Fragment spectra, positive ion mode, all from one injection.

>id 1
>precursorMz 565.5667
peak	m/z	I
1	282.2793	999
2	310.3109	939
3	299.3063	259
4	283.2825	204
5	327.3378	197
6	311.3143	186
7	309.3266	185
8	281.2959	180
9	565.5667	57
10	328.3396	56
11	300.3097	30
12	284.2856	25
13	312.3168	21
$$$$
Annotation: Best ion formula, uncertain: C36H73N2O2+. The call may need more than this one scan. RT 9.7 min.

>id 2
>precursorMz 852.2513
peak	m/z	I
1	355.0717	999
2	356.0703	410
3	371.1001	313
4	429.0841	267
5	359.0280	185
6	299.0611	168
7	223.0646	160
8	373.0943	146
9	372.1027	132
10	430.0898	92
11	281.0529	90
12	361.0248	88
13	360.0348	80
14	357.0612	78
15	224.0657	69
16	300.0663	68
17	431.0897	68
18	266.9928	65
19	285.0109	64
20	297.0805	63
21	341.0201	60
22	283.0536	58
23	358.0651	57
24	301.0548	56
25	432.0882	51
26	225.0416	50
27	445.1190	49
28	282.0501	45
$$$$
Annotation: Likely siloxane background ion. RT 10.5 min.

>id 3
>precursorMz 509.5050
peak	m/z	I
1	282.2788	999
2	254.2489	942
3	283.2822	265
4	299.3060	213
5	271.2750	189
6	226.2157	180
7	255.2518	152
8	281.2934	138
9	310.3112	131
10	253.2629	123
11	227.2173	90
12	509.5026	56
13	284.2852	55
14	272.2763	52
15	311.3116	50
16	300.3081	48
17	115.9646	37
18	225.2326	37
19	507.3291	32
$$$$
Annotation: Best ion formula, uncertain: C32H65N2O2+. This scan alone may not settle the call. RT 10.6 min.

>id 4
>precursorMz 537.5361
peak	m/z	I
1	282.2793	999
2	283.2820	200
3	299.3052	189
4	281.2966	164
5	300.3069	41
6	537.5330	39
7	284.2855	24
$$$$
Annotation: The ion is C34H69N2O2+. RT 11.4 min.

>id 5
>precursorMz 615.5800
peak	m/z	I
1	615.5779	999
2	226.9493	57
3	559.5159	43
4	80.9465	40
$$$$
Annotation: Likely inorganic or metal-containing ion. This scan alone may not settle the call. RT 11.6 min.

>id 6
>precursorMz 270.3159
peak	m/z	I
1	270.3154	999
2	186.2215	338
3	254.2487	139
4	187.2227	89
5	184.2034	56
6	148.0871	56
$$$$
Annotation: The ion is C18H40N+. This scan alone may not settle the call. RT 12.2 min.

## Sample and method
Species: Mus musculus
Instrument: maXis
Sample metadata: genotype: TH-Cre; extract: 50% methanol; latitude and longitude as deposited: 34.15 N, 118.14 W; time: post-injection day 5; treatment: DREADD stimulation; material: fecal pellet; method: C18 UHPLC maXis positive
Dataset: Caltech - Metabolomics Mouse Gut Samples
